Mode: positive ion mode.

{"spectrum_id": "S1", "prec_mz": 314.3409, "z": "1+", "peak_list": [[55.055, 16, "C4H7+"], [57.071, 34, "C4H9+"], [67.055, 7, "C5H7+"], [69.070, 15, "C5H9+"], [71.086, 20, "C5H11+"], [81.070, 8, "C6H9+"], [83.086, 12, "C6H11+"], [85.102, 8, "C6H13+"], [95.086, 9, "C7H11+"], [97.101, 10, "C7H13+"], [106.086, 6], [296.330, 100, "C20H42N+ loss of H2O"], [297.334, 20], [314.341, 58, "precursor"]]}
Result: A weak lead: SPB 20:0;O, C20H43NO, [M+H]+. It comes off at 180 s.

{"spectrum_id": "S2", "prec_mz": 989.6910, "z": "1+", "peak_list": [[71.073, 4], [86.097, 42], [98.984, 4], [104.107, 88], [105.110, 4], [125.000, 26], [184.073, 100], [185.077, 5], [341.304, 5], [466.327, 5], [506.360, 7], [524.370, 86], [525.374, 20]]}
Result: Low-mass fragments fit 104.107 C5H14NO+, 86.097 C5H12N+. It comes off at 185 s.

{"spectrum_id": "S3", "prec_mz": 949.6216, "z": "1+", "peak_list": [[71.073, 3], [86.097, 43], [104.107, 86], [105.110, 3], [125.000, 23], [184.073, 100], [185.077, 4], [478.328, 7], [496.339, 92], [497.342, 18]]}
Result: Low-mass fragments fit 104.107 C5H14NO+, 86.097 C5H12N+. It comes off at 175 s.

{"spectrum_id": "S4", "prec_mz": 1063.6703, "z": "1+", "peak_list": [[86.097, 40, "C5H12N+"], [98.984, 3], [104.107, 47, "C5H14NO+"], [125.000, 25, "C2H6O4P+"], [184.073, 100, "C5H15NO4P+"], [185.077, 4], [496.339, 14], [520.339, 12], [544.339, 12], [568.338, 14], [569.341, 4]]}
Result: Tentative composition C54H101N2O14P2+. It comes off at 174 s.

{"spectrum_id": "S5", "prec_mz": 1087.6693, "z": "1+", "peak_list": [[86.097, 42, "C5H12N+"], [98.984, 4], [104.107, 55, "C5H14NO+"], [125.000, 25, "C2H6O4P+"], [184.073, 100, "C5H15NO4P+"], [185.077, 4], [520.339, 17], [521.341, 3], [544.339, 23], [545.342, 6], [568.338, 15], [569.341, 4]]}
Result: Tentative composition C56H101N2O14P2+. It comes off at 174 s.

{"spectrum_id": "S6", "prec_mz": 703.5364, "z": "1+", "peak_list": [[60.081, 6, "C3H10N+"], [71.073, 3], [86.097, 29, "C5H12N+"], [125.000, 21, "C2H6O4P+"], [184.073, 100, "C5H15NO4P+"], [185.077, 5]]}
Result: A weak lead: SM 33:2;O3, C38H75N2O7P, [M+H]+. It comes off at 191 s.

{"spectrum_id": "S7", "prec_mz": 341.2466, "z": "1+", "peak_list": [[55.055, 22, "C4H7+"], [57.071, 100, "C4H9+"], [67.055, 35, "C5H7+"], [69.070, 27, "C5H9+"], [71.086, 57, "C5H11+"], [81.070, 37, "C6H9+"], [85.102, 31, "C6H13+"], [91.055, 24, "C7H7+"], [95.086, 42, "C7H11+"], [109.101, 20, "C8H13+"], [117.070, 21, "C9H9+"], [131.086, 18, "C10H11+"], [324.361, 21], [341.247, 47, "precursor"]]}
Result: Tentative composition C23H33O2+. It comes off at 190 s.

{"spectrum_id": "S8", "prec_mz": 331.2621, "z": "1+", "peak_list": [[55.055, 25, "C4H7+"], [57.071, 25, "C4H9+"], [60.045, 100], [67.055, 53, "C5H7+"], [69.070, 28, "C5H9+"], [81.070, 52, "C6H9+"], [91.055, 71, "C7H7+"], [95.086, 45, "C7H11+"], [105.070, 35, "C8H9+"], [119.086, 29, "C9H11+"], [131.085, 24, "C10H11+"], [311.313, 26], [312.325, 81], [331.262, 56, "precursor"]]}
Result: The ion is C22H35O2+. It comes off at 187 s.
Possible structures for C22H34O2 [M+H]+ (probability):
- 10-[5]-ladderane-decanoic acid, O=C(O)CCCCCCCCCC1CC2C1C1C3C4CCC4C3C21, p=0.06
- not listed, p=0.94

{"spectrum_id": "S9", "prec_mz": 875.5856, "z": "1+", "peak_list": [[69.070, 4], [84.081, 18, "C5H10N+"], [98.984, 6, "H4O4P+"], [155.010, 6, "C3H8O5P+"], [266.283, 66, "C18H36N+"], [267.287, 11], [284.294, 26, "C18H38NO+"], [285.297, 4], [364.258, 3], [395.254, 4], [420.286, 17, "C21H43NO5P+"], [438.297, 100, "C21H45NO6P+"], [439.300, 21], [440.304, 3]]}
Result: Tentative composition C42H89N2O12P2+. It comes off at 178 s.

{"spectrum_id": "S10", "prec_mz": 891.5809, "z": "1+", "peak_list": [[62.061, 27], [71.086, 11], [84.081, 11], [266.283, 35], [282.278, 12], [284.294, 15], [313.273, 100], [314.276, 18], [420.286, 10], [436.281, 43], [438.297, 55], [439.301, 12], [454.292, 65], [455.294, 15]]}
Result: Low-mass fragments fit 84.081 C5H10N+, 71.086 C5H11+, 62.061 C2H8NO+. It comes off at 178 s.

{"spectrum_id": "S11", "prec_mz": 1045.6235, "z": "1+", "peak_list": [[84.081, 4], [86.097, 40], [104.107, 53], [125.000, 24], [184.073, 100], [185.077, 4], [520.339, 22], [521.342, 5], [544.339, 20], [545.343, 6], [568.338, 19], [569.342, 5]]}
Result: Low-mass fragments fit 104.107 C5H14NO+, 86.097 C5H12N+. It comes off at 173 s.

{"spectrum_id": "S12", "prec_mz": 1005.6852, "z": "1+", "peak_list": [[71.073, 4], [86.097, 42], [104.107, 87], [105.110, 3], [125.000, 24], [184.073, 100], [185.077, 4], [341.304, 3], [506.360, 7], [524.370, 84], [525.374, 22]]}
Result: Low-mass fragments fit 104.107 C5H14NO+, 86.097 C5H12N+. It comes off at 182 s.

{"spectrum_id": "S13", "prec_mz": 1039.6702, "z": "1+", "peak_list": [[86.097, 44, "C5H12N+"], [98.984, 3], [104.107, 77, "C5H14NO+"], [125.000, 26, "C2H6O4P+"], [184.073, 100, "C5H15NO4P+"], [185.077, 4], [478.329, 3], [496.339, 39], [497.342, 8], [544.339, 32], [545.342, 9], [546.353, 5], [1039.671, 4, "precursor"]]}
Result: Tentative composition C52H101N2O14P2+. It comes off at 176 s.

{"spectrum_id": "S14", "prec_mz": 299.2573, "z": "1+", "peak_list": [[55.055, 12, "C4H7+"], [57.071, 37, "C4H9+"], [62.061, 100], [67.055, 16, "C5H7+"], [69.070, 14, "C5H9+"], [71.086, 22, "C5H11+"], [81.070, 20, "C6H9+"], [83.086, 14, "C6H11+"], [85.102, 8, "C6H13+"], [95.086, 18, "C7H11+"], [97.101, 11, "C7H13+"], [109.101, 11, "C8H13+"], [282.278, 11], [299.257, 8, "precursor"]]}
Result: The ion is C18H35O3+. Class: Fatty Acyls. It comes off at 187 s.
Possible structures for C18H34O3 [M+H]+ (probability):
- 10-Oxooctadecanoic acid, CCCCCCCCC(=O)CCCCCCCCC(=O)O, p=0.12
- FA 18:1+1O, CCCCCCCCC1OC1CCCCCCCC(=O)O, p=0.07
- not listed, p=0.81

{"spectrum_id": "S15", "prec_mz": 438.2971, "z": "1+", "peak_list": [[55.055, 12, "C4H7+"], [69.070, 14, "C5H9+"], [81.070, 19, "C6H9+"], [84.081, 28, "C5H10N+"], [93.070, 14, "C7H9+"], [95.086, 36, "C7H11+"], [98.985, 15, "H4O4P+"], [107.086, 13, "C8H11+"], [155.010, 14, "C3H8O5P+"], [266.284, 100, "C18H36N+"], [267.287, 19], [284.294, 48, "C18H38NO+"], [420.286, 36, "C21H43NO5P+ loss of H2O"], [438.297, 71, "precursor"]]}
Result: Probably LPE O-16:1, C21H44NO6P, as [M+H]+. It comes off at 188 s.

{"spectrum_id": "S16", "prec_mz": 486.2944, "z": "1+", "peak_list": [[57.071, 39, "C4H9+"], [58.074, 12], [62.061, 41, "C2H8NO+"], [71.086, 26, "C5H11+"], [85.102, 12, "C6H13+"], [95.086, 12, "C7H11+"], [98.984, 11], [104.107, 16, "C5H14NO+"], [312.316, 13], [341.304, 26, "C21H41O3+"], [342.308, 40], [343.310, 100], [344.313, 27], [443.252, 18, "C21H41NaO6P+ loss of C2H5N"]]}
Result: Likely formula C23H46NO6P ([M+Na]+, ion C23H46NNaO6P+). It comes off at 181 s.

{"spectrum_id": "S17", "prec_mz": 546.3519, "z": "1+", "peak_list": [[57.071, 4, "C4H9+"], [60.081, 6, "C3H10N+"], [71.074, 4], [86.097, 26, "C5H12N+"], [104.107, 100, "C5H14NO+"], [105.110, 4], [125.000, 4], [146.982, 11, "C2H5NaO4P+"], [184.073, 16], [341.304, 5, "C21H41O3+"], [487.279, 28, "C23H45NaO7P+ loss of C3H9N"], [488.282, 7], [546.353, 22, "precursor"]]}
Result: Likely formula C26H54NO7P ([M+Na]+, ion C26H54NNaO7P+). Class: Glycerophospholipids. It comes off at 182 s.

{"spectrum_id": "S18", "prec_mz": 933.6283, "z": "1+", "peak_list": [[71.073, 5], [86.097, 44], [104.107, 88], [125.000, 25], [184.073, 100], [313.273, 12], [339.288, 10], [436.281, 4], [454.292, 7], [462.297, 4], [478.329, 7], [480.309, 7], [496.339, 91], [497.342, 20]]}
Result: Low-mass fragments fit 104.107 C5H14NO+, 86.097 C5H12N+. It comes off at 177 s.

{"spectrum_id": "S19", "prec_mz": 945.6266, "z": "1+", "peak_list": [[71.086, 11, "C5H11+"], [81.070, 10, "C6H9+"], [95.086, 11, "C7H11+"], [98.984, 13, "H4O4P+"], [292.299, 25, "C20H38N+"], [294.315, 10, "C20H40N+"], [310.310, 26, "C20H40NO+"], [341.304, 100, "C21H41O3+"], [342.307, 15], [464.312, 96, "C23H47NO6P+"], [465.316, 18], [466.328, 18, "C23H49NO6P+"], [482.323, 67], [483.327, 12]]}
Result: Tentative composition C46H95N2O13P2+. Another ion of the same compound would help confirm this. It comes off at 183 s.

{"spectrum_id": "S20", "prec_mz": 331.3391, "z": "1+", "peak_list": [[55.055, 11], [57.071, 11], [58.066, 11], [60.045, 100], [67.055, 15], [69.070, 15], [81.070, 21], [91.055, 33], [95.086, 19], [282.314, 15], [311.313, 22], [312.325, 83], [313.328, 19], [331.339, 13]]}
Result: Low-mass fragments fit 95.086 C7H11+, 91.055 C7H7+, 81.070 C6H9+, 69.070 C5H9+, 67.055 C5H7+, 60.045 C2H6NO+, 58.066 C3H8N+, 57.071 C4H9+, 55.055 C4H7+. It comes off at 178 s.

{"spectrum_id": "S21", "prec_mz": 590.3203, "z": "1+", "peak_list": [[60.081, 6, "C3H10N+"], [67.055, 7, "C5H7+"], [71.073, 7], [79.055, 7, "C6H7+"], [86.097, 34, "C5H12N+"], [91.054, 7, "C7H7+"], [93.070, 5, "C7H9+"], [104.107, 100, "C5H14NO+"], [105.070, 4, "C8H9+"], [105.110, 5], [146.982, 24, "C2H5NaO4P+"], [531.247, 42, "C27H41NaO7P+ loss of C3H9N"], [532.251, 12], [590.320, 15, "precursor"]]}
Result: A weak lead: LPC 22:6, C30H50NO7P, [M+Na]+. It comes off at 173 s.

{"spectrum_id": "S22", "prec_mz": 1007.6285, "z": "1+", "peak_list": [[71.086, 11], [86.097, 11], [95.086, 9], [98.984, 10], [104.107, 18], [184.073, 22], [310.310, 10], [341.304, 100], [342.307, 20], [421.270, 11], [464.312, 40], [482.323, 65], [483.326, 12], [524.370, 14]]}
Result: Low-mass fragments fit 104.107 C5H14NO+, 95.086 C7H11+, 86.097 C5H12N+, 71.086 C5H11+. It comes off at 191 s.

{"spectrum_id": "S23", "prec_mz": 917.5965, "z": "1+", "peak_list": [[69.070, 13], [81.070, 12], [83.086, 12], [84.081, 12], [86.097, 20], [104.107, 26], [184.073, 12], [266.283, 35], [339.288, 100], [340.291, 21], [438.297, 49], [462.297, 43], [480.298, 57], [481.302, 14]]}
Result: Low-mass fragments fit 104.107 C5H14NO+, 86.097 C5H12N+, 84.081 C5H10N+, 83.086 C6H11+, 81.070 C6H9+, 69.070 C5H9+. It comes off at 177 s.

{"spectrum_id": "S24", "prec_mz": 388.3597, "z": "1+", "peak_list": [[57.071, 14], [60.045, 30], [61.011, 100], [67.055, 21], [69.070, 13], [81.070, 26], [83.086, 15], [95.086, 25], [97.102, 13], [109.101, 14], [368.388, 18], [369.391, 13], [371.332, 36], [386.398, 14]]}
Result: Low-mass fragments fit 109.101 C8H13+, 97.102 C7H13+, 95.086 C7H11+, 83.086 C6H11+, 81.070 C6H9+, 69.070 C5H9+, 67.055 C5H7+, 60.045 C2H6NO+, 57.071 C4H9+. It comes off at 191 s.

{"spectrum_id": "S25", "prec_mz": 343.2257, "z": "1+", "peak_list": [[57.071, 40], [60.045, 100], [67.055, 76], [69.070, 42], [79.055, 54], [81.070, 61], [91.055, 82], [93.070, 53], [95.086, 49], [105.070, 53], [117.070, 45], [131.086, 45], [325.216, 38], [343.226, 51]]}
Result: Losses from the precursor: H2O to 325.216. Low-mass fragments fit 131.086 C10H11+, 117.070 C9H9+, 105.070 C8H9+, 95.086 C7H11+, 93.070 C7H9+, 91.055 C7H7+, 81.070 C6H9+, 79.055 C6H7+, 69.070 C5H9+, 67.055 C5H7+, 60.045 C2H6NO+, 57.071 C4H9+. It comes off at 175 s.

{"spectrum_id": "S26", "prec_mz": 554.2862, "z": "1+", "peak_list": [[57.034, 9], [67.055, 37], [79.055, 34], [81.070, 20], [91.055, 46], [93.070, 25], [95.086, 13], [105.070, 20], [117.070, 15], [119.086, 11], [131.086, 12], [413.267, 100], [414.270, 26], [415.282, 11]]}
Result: Losses from the precursor: C2H8NO4P to 413.267. Low-mass fragments fit 131.086 C10H11+, 119.086 C9H11+, 117.070 C9H9+, 105.070 C8H9+, 95.086 C7H11+, 93.070 C7H9+, 91.055 C7H7+, 81.070 C6H9+, 79.055 C6H7+, 67.055 C5H7+, 57.034 C3H5O+. It comes off at 176 s.

{"spectrum_id": "S27", "prec_mz": 676.4523, "z": "1+", "peak_list": [[60.081, 6, "C3H10N+"], [71.073, 3], [86.097, 31, "C5H12N+"], [98.984, 3], [125.000, 21, "C2H6O4P+"], [184.073, 100, "C5H15NO4P+"], [185.077, 5]]}
Result: Tentative composition C35H67NO9P+. It comes off at 189 s.

{"spectrum_id": "S28", "prec_mz": 345.2415, "z": "1+", "peak_list": [[60.045, 51], [67.055, 83, "C5H7+"], [69.070, 41, "C5H9+"], [79.055, 60, "C6H7+"], [81.070, 86, "C6H9+"], [91.055, 74, "C7H7+"], [93.070, 67, "C7H9+"], [95.086, 61, "C7H11+"], [105.070, 53, "C8H9+"], [117.070, 42, "C9H9+"], [119.086, 53, "C9H11+"], [131.085, 47, "C10H11+"], [343.310, 100], [345.240, 46, "precursor"]]}
Result: The ion is C22H33O3+. It comes off at 187 s.

{"spectrum_id": "S29", "prec_mz": 468.3443, "z": "1+", "peak_list": [[57.071, 34, "C4H9+"], [62.061, 100, "C2H8NO+"], [71.086, 24, "C5H11+"], [75.045, 39, "C3H7O2+"], [84.081, 26, "C5H10N+"], [98.984, 46, "H4O4P+"], [155.010, 18, "C3H8O5P+"], [294.315, 34, "C20H40N+"], [295.318, 93], [312.325, 18, "C20H42NO+"], [313.329, 46], [327.288, 18, "C20H39O3+"], [425.302, 36, "C21H46O6P+ loss of C2H5N"], [449.321, 42]]}
Result: Probably LPE O-18:0, C23H50NO6P, as [M+H]+. It comes off at 183 s.

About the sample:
Source: Mus musculus
Mass spectrometer: Q Exactive Plus
Sample metadata: treatment: infected, carnitine; strain: C3H/HeJ; health: acute Chagas disease; time: 17 days after infection; material: oesophagus; method: C8 column, positive mode, Q Exactive Plus
Title: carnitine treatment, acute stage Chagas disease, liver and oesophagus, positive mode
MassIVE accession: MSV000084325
